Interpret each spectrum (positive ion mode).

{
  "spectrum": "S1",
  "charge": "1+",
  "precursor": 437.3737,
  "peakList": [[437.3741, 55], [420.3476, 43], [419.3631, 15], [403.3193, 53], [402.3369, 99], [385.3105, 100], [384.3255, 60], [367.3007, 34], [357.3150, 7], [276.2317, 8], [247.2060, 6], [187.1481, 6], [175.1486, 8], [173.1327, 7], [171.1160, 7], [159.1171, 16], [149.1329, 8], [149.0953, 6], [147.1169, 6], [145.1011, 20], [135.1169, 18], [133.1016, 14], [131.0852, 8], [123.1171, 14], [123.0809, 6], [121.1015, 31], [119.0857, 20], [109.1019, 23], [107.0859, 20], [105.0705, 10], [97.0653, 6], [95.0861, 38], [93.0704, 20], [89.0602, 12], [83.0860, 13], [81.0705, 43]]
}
Mass differences fit NH3 to 420.3476, H2O + NH3 to 402.3369. Small ions: 173.1327 C13H17+, 159.1171 C12H15+, 149.1329 C11H17+, 147.1169 C11H15+, 135.1169 C10H15+, 133.1016 C10H13+, 123.1171 C9H15+, 123.0809 C8H11O+, 121.1015 C9H13+, 119.0857 C9H11+, 109.1019 C8H13+, 107.0859 C8H11+, 105.0705 C8H9+, 97.0653 C6H9O+, 95.0861 C7H11+, 93.0704 C7H9+, 89.0602 C4H9O2+, 83.0860 C6H11+, 81.0705 C6H9+. Formula: undetermined. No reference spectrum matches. It comes off at 619 s.

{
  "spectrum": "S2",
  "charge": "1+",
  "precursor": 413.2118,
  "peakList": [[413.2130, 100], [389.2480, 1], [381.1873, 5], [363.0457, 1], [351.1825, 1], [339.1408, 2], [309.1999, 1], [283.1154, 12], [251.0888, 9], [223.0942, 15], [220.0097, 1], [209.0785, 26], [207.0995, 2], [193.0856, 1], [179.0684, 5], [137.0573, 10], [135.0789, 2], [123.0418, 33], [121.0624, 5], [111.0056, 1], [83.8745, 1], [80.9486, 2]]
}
Likely Hexa(methoxymethyl)melamine, COCN(COC)c1nc(N(COC)COC)nc(N(COC)COC)n1 (C15H30N6O6, [M+Na]+). Another ion of the same compound would help confirm this. Confidence 0.87. It comes off at 429 s.
Peak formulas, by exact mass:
111.0056 = C3H4NaO3+
121.0624 = C6H10NaO+
135.0789 = C7H12NaO+
251.0888 = C9H14N3NaO4+•
339.1408 = C11H20N6NaO5+ (C4H10O lost)
381.1873 = C14H26N6NaO5+ (CH4O lost)
413.2130 = C15H30N6NaO6+ (precursor)

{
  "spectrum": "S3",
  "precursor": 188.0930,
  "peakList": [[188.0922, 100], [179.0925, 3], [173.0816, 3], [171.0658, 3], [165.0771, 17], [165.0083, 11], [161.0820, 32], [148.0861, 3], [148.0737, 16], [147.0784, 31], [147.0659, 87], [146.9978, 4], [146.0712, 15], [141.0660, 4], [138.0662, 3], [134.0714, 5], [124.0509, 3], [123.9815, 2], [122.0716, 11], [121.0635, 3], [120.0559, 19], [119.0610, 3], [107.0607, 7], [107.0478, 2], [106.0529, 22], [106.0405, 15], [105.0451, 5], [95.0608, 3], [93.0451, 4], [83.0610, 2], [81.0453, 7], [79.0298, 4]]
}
Mass differences fit HCN to 161.0820. Small ions: 147.0659 C6H11O4+, 134.0714 C7H8N3+, 120.0559 C6H6N3+, 107.0607 C6H7N2+, 106.0405 C5H4N3+, 105.0451 C6H5N2+, 81.0453 C4H5N2+. Formula: undetermined. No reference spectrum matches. It comes off at 737 s.

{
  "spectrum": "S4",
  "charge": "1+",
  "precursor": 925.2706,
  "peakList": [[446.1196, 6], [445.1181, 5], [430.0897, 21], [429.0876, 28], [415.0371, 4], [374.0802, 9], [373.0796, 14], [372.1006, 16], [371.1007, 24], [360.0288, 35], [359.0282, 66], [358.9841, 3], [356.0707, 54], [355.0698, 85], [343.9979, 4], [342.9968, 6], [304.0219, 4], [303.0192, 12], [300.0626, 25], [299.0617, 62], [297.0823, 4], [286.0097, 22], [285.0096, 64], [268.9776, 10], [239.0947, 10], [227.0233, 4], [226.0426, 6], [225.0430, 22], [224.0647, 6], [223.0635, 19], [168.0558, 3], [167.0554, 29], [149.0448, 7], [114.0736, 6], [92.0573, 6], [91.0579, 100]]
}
Reads as siloxane background ion. Confidence 0.95. It comes off at 659 s.

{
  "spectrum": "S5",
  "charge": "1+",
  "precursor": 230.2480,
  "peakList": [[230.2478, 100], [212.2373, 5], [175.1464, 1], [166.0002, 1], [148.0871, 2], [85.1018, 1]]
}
Likely formula C14H31NO ([M+H]+, ion C14H32NO+). Confidence 0.74. It comes off at 534 s.
Peak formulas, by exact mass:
85.1018 = C6H13+
212.2373 = C14H30N+ (H2O lost)
230.2478 = C14H32NO+ (precursor)
Structure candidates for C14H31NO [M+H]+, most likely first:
14% 14-aminotetradecan-1-ol, NCCCCCCCCCCCCCCO
5% 12-(dimethylamino)dodecan-6-ol, CCCCCC(O)CCCCCCN(C)C
81% not listed

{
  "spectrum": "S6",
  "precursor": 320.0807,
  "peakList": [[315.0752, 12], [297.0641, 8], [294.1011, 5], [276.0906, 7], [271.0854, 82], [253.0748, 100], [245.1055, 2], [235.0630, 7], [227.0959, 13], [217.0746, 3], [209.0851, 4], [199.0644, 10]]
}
Reads as metal adduct ion. Confidence 0.54. It comes off at 459 s.

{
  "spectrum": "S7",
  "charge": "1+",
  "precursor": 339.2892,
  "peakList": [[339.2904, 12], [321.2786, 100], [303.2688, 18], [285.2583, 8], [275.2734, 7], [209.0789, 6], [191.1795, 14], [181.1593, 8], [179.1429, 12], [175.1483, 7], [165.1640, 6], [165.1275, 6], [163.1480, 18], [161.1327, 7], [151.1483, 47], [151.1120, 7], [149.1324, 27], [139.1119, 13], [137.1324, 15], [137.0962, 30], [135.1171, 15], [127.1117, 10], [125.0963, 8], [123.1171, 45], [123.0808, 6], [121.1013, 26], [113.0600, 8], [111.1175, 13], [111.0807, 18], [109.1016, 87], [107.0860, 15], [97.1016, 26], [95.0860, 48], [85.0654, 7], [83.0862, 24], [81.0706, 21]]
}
The ion is C21H39O3+. Confidence 0.99. It comes off at 647 s.
Peak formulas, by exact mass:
81.0706 = C6H9+
83.0862 = C6H11+
85.0654 = C5H9O+
95.0860 = C7H11+
97.1016 = C7H13+
107.0860 = C8H11+
109.1016 = C8H13+
111.0807 = C7H11O+
111.1175 = C8H15+
113.0600 = C6H9O2+
121.1013 = C9H13+
123.0808 = C8H11O+
123.1171 = C9H15+
125.0963 = C8H13O+
127.1117 = C8H15O+
135.1171 = C10H15+
137.0962 = C9H13O+
137.1324 = C10H17+
139.1119 = C9H15O+
149.1324 = C11H17+
151.1120 = C10H15O+
151.1483 = C11H19+
161.1327 = C12H17+
163.1480 = C12H19+
165.1275 = C11H17O+
165.1640 = C12H21+
175.1483 = C13H19+
179.1429 = C12H19O+
181.1593 = C12H21O+
191.1795 = C14H23+
275.2734 = C20H35+ (CH2O2 + H2O lost)
285.2583 = C21H33+ (3 H2O lost)
303.2688 = C21H35O+ (2 H2O lost)
339.2904 = C21H39O3+ (precursor)

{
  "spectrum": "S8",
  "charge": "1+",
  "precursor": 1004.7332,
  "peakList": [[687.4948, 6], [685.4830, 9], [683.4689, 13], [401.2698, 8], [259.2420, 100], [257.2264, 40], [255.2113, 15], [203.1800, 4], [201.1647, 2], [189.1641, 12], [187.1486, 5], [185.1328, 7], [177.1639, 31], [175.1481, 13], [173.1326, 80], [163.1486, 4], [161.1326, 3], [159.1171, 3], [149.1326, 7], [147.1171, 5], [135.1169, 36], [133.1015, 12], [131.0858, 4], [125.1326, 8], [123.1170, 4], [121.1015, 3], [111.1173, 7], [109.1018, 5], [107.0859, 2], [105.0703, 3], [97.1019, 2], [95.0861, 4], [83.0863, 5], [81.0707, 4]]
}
Ion formula probably C65H98NO7+. Confidence 0.54. It comes off at 671 s.
Peak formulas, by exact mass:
83.0863 = C6H11+
109.1018 = C8H13+
111.1173 = C8H15+
125.1326 = C9H17+
133.1015 = C10H13+
135.1169 = C10H15+
147.1171 = C11H15+
149.1326 = C11H17+
163.1486 = C12H19+
173.1326 = C13H17+
175.1481 = C13H19+
177.1639 = C13H21+
185.1328 = C14H17+
187.1486 = C14H19+
189.1641 = C14H21+
255.2113 = C19H27+
257.2264 = C19H29+
259.2420 = C19H31+
401.2698 = C25H37O4+
683.4689 = C45H63O5+
685.4830 = C45H65O5+

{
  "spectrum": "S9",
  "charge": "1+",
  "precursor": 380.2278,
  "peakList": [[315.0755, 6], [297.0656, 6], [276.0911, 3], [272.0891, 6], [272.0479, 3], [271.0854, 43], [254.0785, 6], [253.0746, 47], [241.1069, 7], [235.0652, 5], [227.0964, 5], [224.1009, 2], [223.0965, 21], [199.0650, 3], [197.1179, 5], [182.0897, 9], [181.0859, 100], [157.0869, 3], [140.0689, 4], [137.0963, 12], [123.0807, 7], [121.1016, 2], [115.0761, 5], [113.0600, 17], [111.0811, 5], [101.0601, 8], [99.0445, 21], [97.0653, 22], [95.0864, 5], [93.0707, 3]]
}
Ion formula probably C17H34NO8+. Confidence 0.59. It comes off at 458 s.
Peak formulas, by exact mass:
95.0864 = C7H11+
97.0653 = C6H9O+
99.0445 = C5H7O2+
101.0601 = C5H9O2+
111.0811 = C7H11O+
113.0600 = C6H9O2+
115.0761 = C6H11O2+
123.0807 = C8H11O+
137.0963 = C9H13O+
181.0859 = C10H13O3+
197.1179 = C11H17O3+

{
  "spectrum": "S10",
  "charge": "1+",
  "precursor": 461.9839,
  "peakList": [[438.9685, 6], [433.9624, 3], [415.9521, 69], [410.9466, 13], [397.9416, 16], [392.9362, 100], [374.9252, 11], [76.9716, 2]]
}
Reads as inorganic or metal-containing ion. Confidence 0.80. It comes off at 405 s.

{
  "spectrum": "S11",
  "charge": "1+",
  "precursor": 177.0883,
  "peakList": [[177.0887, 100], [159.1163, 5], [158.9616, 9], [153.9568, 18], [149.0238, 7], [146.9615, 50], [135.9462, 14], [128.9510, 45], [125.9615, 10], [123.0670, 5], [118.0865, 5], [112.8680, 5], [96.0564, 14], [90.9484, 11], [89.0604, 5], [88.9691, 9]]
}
The ion is C7H9N6+. May be an in-source fragment. Some main peaks are unassigned, so the spectrum may be mixed. It comes off at 387 s.

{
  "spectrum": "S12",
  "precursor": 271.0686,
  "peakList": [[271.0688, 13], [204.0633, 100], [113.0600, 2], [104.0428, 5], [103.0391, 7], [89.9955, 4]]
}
Ion formula probably C12H12N2NaO4+. Confidence 0.64. It comes off at 586 s.
Peak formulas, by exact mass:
103.0391 = C4H7O3+
204.0633 = C9H11NNaO3+ (C3HNO lost)
271.0688 = C12H12N2NaO4+ (precursor)

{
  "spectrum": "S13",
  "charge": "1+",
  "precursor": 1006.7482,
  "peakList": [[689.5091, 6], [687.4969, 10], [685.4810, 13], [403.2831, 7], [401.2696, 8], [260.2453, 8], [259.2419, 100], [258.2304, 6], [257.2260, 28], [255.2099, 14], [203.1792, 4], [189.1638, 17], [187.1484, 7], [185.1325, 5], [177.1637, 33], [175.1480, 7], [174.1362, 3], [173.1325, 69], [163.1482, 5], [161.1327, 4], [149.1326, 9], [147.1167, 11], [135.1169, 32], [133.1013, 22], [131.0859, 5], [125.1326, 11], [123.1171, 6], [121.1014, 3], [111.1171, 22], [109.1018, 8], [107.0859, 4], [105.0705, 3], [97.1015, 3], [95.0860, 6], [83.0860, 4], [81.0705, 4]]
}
Small ions: 163.1482 C12H19+, 149.1326 C11H17+, 135.1169 C10H15+, 133.1013 C10H13+, 125.1326 C9H17+, 123.1171 C9H15+, 111.1171 C8H15+, 109.1018 C8H13+, 95.0860 C7H11+. Formula: undetermined. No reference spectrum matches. It comes off at 687 s.

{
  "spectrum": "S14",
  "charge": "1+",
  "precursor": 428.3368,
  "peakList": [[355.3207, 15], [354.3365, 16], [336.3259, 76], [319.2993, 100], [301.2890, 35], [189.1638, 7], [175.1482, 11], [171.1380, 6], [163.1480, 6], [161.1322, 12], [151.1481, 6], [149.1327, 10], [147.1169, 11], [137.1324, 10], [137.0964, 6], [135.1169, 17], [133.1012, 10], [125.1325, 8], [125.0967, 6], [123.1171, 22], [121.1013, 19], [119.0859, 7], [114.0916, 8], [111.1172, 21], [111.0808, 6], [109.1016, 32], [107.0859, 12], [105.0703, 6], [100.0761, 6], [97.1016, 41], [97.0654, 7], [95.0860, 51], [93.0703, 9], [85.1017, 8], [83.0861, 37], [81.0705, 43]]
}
The ion is C24H46NO5+. Confidence 0.96. It comes off at 654 s.
Peak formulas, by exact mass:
81.0705 = C6H9+
83.0861 = C6H11+
85.1017 = C6H13+
93.0703 = C7H9+
95.0860 = C7H11+
97.0654 = C6H9O+
97.1016 = C7H13+
100.0761 = C5H10NO+
105.0703 = C8H9+
107.0859 = C8H11+
109.1016 = C8H13+
111.0808 = C7H11O+
111.1172 = C8H15+
114.0916 = C6H12NO+
119.0859 = C9H11+
121.1013 = C9H13+
123.1171 = C9H15+
125.0967 = C8H13O+
125.1325 = C9H17+
133.1012 = C10H13+
135.1169 = C10H15+
137.0964 = C9H13O+
137.1324 = C10H17+
147.1169 = C11H15+
149.1327 = C11H17+
151.1481 = C11H19+
161.1322 = C12H17+
163.1480 = C12H19+
171.1380 = C10H19O2+
175.1482 = C13H19+
189.1638 = C14H21+

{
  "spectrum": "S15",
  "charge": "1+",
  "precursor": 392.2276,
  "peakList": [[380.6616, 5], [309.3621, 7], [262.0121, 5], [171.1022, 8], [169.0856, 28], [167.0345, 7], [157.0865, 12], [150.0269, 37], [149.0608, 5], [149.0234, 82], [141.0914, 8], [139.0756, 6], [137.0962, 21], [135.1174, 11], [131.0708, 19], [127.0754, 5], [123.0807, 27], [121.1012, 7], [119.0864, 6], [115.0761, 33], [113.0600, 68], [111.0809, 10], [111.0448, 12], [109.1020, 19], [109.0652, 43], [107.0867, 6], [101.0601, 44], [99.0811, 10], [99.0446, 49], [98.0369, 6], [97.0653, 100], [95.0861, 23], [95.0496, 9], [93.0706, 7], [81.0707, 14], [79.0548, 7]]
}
Likely formula C18H30O8 ([M+NH4]+, ion C18H34NO8+). Another ion of the same compound would help confirm this. Confidence 0.71. It comes off at 404 s.
Peak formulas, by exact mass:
79.0548 = C6H7+
81.0707 = C6H9+
93.0706 = C7H9+
95.0496 = C6H7O+
95.0861 = C7H11+
97.0653 = C6H9O+
99.0446 = C5H7O2+
99.0811 = C6H11O+
101.0601 = C5H9O2+
107.0867 = C8H11+
109.0652 = C7H9O+
109.1020 = C8H13+
111.0448 = C6H7O2+
111.0809 = C7H11O+
113.0600 = C6H9O2+
115.0761 = C6H11O2+
119.0864 = C9H11+
121.1012 = C9H13+
123.0807 = C8H11O+
127.0754 = C7H11O2+
131.0708 = C6H11O3+
135.1174 = C10H15+
137.0962 = C9H13O+
139.0756 = C8H11O2+
141.0914 = C8H13O2+
149.0234 = C8H5O3+
149.0608 = C9H9O2+
157.0865 = C8H13O3+
167.0345 = C8H7O4+
169.0856 = C9H13O3+
171.1022 = C9H15O3+
